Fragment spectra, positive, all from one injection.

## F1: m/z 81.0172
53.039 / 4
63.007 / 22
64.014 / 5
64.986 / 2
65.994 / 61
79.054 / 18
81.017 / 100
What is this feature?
Precursor loses H2O to 63.007. No confident formula. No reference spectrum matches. Eluted at 18.7 min.

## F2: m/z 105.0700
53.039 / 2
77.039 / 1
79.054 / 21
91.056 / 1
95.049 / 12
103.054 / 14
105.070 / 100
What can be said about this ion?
Ion formula C8H9+; adduct and structure open. Eluted at 18.8 min.

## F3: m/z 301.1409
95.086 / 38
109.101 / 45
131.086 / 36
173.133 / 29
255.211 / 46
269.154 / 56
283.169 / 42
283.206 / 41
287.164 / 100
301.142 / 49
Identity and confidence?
Ion formula probably C16H22NaO4+. This scan alone may not settle the call. Eluted at 19.1 min.
Peak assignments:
  95.086 = C7H11+
  109.101 = C8H13+
  131.086 = C10H11+
  173.133 = C13H17+
  301.142 = precursor

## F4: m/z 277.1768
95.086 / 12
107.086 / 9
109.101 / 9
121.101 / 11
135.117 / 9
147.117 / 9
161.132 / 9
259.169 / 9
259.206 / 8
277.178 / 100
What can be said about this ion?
Ion formula probably C15H26NaO3+. This scan alone may not settle the call. Eluted at 19.1 min.
Peak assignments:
  95.086 = C7H11+
  107.086 = C8H11+
  109.101 = C8H13+
  121.101 = C9H13+
  135.117 = C10H15+
  147.117 = C11H15+
  161.132 = C12H17+
  277.178 = precursor

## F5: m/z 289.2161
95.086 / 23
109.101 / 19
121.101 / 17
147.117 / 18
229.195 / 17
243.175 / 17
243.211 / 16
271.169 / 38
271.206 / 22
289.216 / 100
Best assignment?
Ion formula C19H29O2+; adduct and structure open. Eluted at 19.0 min.
Peak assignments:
  95.086 = C7H11+
  109.101 = C8H13+
  121.101 = C9H13+
  147.117 = C11H15+
  229.195 = C17H25+ (C2H4O2 lost)
  243.175 = C17H23O+ (C2H6O lost)
  243.211 = C18H27+ (CH2O2 lost)
  271.206 = C19H27O+ (H2O lost)
  289.216 = precursor

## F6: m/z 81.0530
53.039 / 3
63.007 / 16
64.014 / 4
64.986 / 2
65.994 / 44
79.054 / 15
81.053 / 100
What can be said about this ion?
Ion formula probably C5H6N+. What was isolated is the M+1 isotope of that ion. Eluted at 18.8 min.

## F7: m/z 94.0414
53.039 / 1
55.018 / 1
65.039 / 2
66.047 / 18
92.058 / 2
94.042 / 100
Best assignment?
Precursor loses CO to 66.047. By mass alone: 65.039 C5H5+, 55.018 C3H3O+, 53.039 C4H5+. No confident formula. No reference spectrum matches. Eluted at 18.8 min.

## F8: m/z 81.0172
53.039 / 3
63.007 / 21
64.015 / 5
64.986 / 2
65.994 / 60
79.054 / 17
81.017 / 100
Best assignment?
Precursor loses H2O to 63.007. No confident formula. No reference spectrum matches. Eluted at 19.1 min.

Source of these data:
Acquired on: Q Exactive HF
Method: LC-HRMS Q Exactive HF, positive mode
Setting: river, Luxembourg monitoring
Material: river surface water
Extract: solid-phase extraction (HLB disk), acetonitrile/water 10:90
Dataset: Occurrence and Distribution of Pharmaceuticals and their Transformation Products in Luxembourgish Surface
